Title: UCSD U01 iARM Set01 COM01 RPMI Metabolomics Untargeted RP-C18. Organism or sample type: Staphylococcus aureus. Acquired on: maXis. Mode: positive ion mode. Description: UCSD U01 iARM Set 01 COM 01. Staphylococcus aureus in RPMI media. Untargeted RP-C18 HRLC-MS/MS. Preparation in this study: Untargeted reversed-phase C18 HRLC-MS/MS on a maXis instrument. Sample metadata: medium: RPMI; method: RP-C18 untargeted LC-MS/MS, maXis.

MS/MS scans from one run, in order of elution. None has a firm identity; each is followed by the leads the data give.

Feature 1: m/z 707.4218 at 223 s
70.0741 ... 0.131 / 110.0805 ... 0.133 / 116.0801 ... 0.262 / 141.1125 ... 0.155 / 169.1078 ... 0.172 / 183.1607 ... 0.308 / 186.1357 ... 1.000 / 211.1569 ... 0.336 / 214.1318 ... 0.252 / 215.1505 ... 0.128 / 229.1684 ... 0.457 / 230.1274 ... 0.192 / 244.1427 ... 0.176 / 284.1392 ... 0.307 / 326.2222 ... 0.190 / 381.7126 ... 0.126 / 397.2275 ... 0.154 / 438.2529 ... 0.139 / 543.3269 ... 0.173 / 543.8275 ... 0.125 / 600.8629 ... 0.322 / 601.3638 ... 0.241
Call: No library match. No formula scored well.

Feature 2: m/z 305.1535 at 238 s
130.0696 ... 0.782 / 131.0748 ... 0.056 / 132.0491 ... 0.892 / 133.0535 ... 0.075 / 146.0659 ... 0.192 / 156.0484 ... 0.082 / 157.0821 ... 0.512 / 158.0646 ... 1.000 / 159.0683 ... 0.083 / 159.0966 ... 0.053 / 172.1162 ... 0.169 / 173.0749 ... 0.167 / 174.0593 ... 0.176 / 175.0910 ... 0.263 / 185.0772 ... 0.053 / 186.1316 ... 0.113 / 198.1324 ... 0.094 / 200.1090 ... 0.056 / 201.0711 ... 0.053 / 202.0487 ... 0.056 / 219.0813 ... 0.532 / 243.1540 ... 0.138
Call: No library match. Formula candidates: C13H25N2O4S+, score 0.29.

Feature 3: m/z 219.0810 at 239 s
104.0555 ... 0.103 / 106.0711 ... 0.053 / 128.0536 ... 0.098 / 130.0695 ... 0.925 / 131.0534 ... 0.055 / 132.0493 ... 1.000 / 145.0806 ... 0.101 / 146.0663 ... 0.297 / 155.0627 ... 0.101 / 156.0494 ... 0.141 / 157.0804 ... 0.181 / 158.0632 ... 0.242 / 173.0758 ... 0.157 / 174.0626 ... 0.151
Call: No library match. Formula candidates: C8H15N2O3S+, score 0.83. Top candidate: [M+H]+ of C8H14N2O3S. Under C8H15N2O3S+: peaks explained: 173.0758 C7H13N2OS+, 158.0632 C7H12NOS+, 157.0804 C7H13N2S+, 156.0494 C7H10NOS+, 155.0627 C7H11N2S+, 145.0806 C6H13N2S+, 132.0493 C5H10NOS+, 131.0534 C6H11OS+, 130.0695 C6H12NS+, 128.0536 C6H10NS+. Mass differences fit CH2O2 to 173.0758, C2H2O3 to 145.0806.

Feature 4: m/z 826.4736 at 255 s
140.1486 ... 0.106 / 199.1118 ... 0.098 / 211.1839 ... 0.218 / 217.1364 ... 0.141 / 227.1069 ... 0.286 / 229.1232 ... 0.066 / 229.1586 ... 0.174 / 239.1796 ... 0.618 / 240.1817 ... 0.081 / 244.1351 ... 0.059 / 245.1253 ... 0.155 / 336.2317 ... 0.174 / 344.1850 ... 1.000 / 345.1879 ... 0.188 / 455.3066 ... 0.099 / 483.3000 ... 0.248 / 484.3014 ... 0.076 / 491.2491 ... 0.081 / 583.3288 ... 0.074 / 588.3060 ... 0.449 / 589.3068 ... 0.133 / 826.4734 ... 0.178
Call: C42H64N7O10+; most likely C42H63N7O10 as [M+H]+. No structure assigned. Likely class: Carboxylic acids and derivatives.
Fragment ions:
  m/z 199.1118 C14H15O+
  m/z 227.1069 C15H15O2+
  m/z 229.1232 C15H17O2+
  m/z 229.1586 C16H21O+
  m/z 239.1796 C18H23+
  m/z 245.1253 C9H17N4O4+
  m/z 826.4734 C42H64N7O10+ (precursor)

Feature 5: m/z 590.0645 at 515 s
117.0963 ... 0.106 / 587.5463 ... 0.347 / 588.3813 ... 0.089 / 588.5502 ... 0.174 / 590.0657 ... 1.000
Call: Likely inorganic or metal-containing ion.
